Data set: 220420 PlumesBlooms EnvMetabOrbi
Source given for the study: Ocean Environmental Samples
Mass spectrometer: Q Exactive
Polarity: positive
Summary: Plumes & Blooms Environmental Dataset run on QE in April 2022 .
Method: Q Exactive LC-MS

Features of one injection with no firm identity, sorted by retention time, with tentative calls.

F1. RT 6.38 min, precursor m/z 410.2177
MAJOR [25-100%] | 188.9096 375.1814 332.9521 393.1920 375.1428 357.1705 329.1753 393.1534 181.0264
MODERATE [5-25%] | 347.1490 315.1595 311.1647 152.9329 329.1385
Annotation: Ion C21H32NO7+, likely [M+NH4]+ of C21H28O7; structure open. Confidence 0.92.
Peaks:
  393.1920 C21H29O7+ loss of NH3
  375.1814 C21H27O6+ loss of H2O + NH3
  357.1705 C21H25O5+ loss of 2 H2O + NH3
  347.1490 C19H23O6+ loss of C2H9NO
  329.1753 C20H25O4+ loss of CH7NO3
  329.1385 C19H21O5+ loss of C2H11NO2
  315.1595 C19H23O4+ loss of C2H9NO3
  311.1647 C20H23O3+ loss of CH9NO4

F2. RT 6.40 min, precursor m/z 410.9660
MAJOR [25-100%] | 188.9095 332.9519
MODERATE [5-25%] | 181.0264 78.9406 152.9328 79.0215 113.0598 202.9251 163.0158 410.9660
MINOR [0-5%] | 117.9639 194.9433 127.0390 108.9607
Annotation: Reads as inorganic or metal-containing ion. Confidence 0.80.

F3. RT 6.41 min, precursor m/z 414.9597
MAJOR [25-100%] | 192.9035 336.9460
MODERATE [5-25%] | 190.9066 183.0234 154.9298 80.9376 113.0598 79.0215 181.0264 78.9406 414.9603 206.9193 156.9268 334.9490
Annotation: Reads as inorganic or metal-containing ion. Confidence 0.80.

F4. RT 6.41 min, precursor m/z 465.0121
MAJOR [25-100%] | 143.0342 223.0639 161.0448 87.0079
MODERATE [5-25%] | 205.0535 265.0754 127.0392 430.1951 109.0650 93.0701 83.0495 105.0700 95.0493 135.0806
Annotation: Low-mass fragments fit 161.0448 C6H9O5+, 143.0342 C6H7O4+, 135.0806 C9H11O+, 127.0392 C6H7O3+, 109.0650 C7H9O+, 105.0700 C8H9+, 95.0493 C6H7O+, 93.0701 C7H9+, 87.0079 C3H3O3+, 83.0495 C5H7O+. No formula scored well. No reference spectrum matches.

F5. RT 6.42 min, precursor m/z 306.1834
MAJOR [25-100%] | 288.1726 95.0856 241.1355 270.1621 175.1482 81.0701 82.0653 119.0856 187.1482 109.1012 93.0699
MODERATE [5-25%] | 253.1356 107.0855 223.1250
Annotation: Neutral losses: H2O to 288.1726, 2 H2O to 270.1621. Low-mass fragments fit 119.0856 C9H11+, 109.1012 C8H13+, 107.0855 C8H11+, 95.0856 C7H11+, 93.0699 C7H9+, 82.0653 C5H8N+, 81.0701 C6H9+. Formula candidates: C15H29ClNO3+, score 0.12. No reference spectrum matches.

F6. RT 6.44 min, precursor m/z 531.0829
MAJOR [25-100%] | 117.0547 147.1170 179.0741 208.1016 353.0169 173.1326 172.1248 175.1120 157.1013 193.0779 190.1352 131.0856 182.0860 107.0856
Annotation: Low-mass fragments fit 173.1326 C13H17+, 157.1013 C12H13+, 147.1170 C11H15+, 131.0856 C10H11+, 117.0547 C5H9O3+, 107.0856 C8H11+. No formula scored well. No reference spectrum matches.

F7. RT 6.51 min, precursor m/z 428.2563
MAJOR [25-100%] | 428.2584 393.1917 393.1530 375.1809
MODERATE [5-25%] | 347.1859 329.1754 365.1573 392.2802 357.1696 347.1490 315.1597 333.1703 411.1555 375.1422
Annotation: Neutral losses: HCl to 392.2802. No formula scored well. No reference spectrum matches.

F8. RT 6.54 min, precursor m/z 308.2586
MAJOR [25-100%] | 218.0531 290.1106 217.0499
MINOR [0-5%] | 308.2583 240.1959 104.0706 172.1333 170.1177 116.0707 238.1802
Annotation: The ion is C19H34NO2+. This scan alone may not settle the call. Some main peaks are unassigned, so the spectrum may be mixed.
